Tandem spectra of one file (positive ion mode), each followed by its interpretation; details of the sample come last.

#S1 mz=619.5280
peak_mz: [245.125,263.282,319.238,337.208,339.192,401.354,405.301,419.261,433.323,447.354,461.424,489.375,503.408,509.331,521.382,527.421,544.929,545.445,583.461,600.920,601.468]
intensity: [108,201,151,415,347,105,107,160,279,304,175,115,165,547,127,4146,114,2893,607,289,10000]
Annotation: Tentative composition C39H71O5+. Another ion of the same compound would help confirm this. Much of the strong signal is not assigned to this ion. RT = 16.5 min

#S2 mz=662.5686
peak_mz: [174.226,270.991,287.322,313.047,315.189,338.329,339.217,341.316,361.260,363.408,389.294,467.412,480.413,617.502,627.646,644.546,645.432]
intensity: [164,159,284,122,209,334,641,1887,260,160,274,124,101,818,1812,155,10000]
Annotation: Tentative composition C41H76NO5+. This scan alone may not settle the call. Much of the strong signal is not assigned to this ion. RT = 16.2 min

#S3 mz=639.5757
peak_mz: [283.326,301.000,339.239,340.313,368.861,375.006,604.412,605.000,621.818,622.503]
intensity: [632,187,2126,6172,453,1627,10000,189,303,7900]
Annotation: Tentative composition C39H76NO5+. What was isolated is the M+1 isotope of that ion. RT = 17.4 min

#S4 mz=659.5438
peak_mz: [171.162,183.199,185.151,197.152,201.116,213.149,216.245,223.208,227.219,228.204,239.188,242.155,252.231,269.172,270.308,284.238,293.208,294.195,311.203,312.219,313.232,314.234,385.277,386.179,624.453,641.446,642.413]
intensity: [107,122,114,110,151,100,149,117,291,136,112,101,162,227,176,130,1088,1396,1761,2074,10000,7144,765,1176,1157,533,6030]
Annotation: Tentative composition C41H72NO5+. What was isolated is the M+1 isotope of that ion. RT = 15.8 min

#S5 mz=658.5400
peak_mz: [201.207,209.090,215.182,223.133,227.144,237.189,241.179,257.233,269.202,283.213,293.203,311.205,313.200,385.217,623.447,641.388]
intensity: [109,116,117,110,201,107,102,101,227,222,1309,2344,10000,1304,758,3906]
assignment: [null,null,null,null,null,null,null,null,null,null,null,null,"C17H29O5+",null,null,null]
Annotation: Tentative composition C41H72NO5+. RT = 15.7 min

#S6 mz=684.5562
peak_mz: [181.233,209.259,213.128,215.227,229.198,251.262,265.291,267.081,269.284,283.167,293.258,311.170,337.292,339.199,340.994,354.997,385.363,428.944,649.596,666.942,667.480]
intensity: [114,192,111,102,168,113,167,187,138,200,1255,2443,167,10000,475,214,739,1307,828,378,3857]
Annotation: Tentative composition C43H74NO5+. This scan alone may not settle the call. RT = 16.1 min

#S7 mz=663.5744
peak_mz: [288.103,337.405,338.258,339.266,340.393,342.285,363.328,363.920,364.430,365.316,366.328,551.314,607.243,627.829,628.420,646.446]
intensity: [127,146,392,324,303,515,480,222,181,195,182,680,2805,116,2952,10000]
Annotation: Tentative composition C41H76NO5+. What was isolated is the M+1 isotope of that ion. RT = 17.0 min

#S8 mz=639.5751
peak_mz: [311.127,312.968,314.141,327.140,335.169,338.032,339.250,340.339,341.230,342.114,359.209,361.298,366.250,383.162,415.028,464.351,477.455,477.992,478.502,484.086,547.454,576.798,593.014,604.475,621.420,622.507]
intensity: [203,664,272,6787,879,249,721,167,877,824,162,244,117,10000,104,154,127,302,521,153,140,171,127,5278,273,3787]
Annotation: Tentative composition C39H76NO5+. What was isolated is the M+1 isotope of that ion. RT = 16.3 min

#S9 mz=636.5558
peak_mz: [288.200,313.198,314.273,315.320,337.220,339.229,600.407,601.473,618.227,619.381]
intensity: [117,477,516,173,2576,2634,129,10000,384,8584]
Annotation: Tentative composition C39H74NO5+. This scan alone may not settle the call. Much of the strong signal is not assigned to this ion. RT = 16.2 min

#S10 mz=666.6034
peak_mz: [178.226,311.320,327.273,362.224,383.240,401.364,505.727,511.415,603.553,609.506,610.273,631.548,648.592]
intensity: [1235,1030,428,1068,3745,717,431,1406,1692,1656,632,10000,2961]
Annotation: Tentative composition C41H80NO5+. This scan alone may not settle the call. RT = 17.6 min

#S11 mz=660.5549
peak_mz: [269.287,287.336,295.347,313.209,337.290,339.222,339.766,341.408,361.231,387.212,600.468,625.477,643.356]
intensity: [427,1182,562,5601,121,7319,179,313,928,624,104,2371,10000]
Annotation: Tentative composition C39H75NNaO5+. Another ion of the same compound would help confirm this. Much of the strong signal is not assigned to this ion. RT = 16.6 min

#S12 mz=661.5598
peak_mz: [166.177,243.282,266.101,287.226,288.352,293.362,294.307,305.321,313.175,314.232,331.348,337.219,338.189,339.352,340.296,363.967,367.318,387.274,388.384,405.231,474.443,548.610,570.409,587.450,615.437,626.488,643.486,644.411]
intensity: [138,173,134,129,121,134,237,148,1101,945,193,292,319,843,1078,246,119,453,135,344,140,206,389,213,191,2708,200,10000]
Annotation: Tentative composition C41H74NO5+. What was isolated is the M+1 isotope of that ion. RT = 15.9 min

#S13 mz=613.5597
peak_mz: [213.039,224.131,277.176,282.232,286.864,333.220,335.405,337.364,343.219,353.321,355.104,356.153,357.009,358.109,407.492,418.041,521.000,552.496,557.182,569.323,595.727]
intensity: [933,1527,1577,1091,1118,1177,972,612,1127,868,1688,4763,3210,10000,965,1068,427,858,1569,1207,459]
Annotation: Tentative composition C37H74NO5+. What was isolated is the M+1 isotope of that ion. RT = 17.2 min

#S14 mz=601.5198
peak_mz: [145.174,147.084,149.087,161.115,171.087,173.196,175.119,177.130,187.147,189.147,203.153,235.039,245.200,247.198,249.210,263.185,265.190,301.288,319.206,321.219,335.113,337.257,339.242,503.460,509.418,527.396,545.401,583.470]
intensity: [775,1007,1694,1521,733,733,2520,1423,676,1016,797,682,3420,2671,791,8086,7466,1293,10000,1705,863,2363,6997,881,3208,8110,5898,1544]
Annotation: Tentative composition C39H69O4+. Much of the strong signal is not assigned to this ion. RT = 16.4 min

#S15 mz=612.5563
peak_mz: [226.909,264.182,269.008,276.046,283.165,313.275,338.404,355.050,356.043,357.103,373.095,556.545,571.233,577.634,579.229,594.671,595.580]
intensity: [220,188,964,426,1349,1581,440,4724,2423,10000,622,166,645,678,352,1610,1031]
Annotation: Tentative composition C37H74NO5+. Much of the strong signal is not assigned to this ion. RT = 17.2 min

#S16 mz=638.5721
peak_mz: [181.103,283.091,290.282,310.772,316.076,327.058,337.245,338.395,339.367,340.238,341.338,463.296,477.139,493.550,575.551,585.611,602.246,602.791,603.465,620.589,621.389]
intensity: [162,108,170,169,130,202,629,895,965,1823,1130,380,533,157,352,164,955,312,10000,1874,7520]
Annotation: Tentative composition C39H76NO5+. This scan alone may not settle the call. Much of the strong signal is not assigned to this ion. RT = 16.0 min

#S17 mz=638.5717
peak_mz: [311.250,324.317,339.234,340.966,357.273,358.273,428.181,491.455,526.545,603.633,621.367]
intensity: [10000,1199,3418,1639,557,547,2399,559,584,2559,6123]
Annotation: Tentative composition C39H76NO5+. This scan alone may not settle the call. Much of the strong signal is not assigned to this ion. RT = 17.3 min

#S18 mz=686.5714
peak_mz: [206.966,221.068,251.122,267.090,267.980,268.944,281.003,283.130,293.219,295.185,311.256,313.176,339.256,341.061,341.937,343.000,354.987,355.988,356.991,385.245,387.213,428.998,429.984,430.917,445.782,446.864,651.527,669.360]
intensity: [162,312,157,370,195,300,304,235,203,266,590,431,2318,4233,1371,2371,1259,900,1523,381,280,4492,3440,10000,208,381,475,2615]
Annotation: Tentative composition C43H76NO5+. Much of the strong signal is not assigned to this ion. RT = 16.8 min

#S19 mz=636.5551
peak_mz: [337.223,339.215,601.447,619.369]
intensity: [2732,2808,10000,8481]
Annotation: Tentative composition C39H74NO5+. Another ion of the same compound would help confirm this. Much of the strong signal is not assigned to this ion. RT = 16.7 min

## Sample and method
Sample origin: Mus musculus
Instrument: LTQ-FT Thermo Scientific
Study design: Lipid droplets were isolated from hepatocytes of mice that were fed normal chow, fasted, or fed a high-fat diet. Lipidomic profiles of triacylglycerols and phospholipids were compared to see how nutritional stress changes the lipid droplet lipidome.
Run details: material: hepatocyte lipid droplets; genotype: wild type; treatment: fasted, normal chow diet; method: phospholipid positive mode LC-MS, FT-ICR
Study: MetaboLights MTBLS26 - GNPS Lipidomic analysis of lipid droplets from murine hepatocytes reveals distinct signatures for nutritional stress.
Keywords: murine
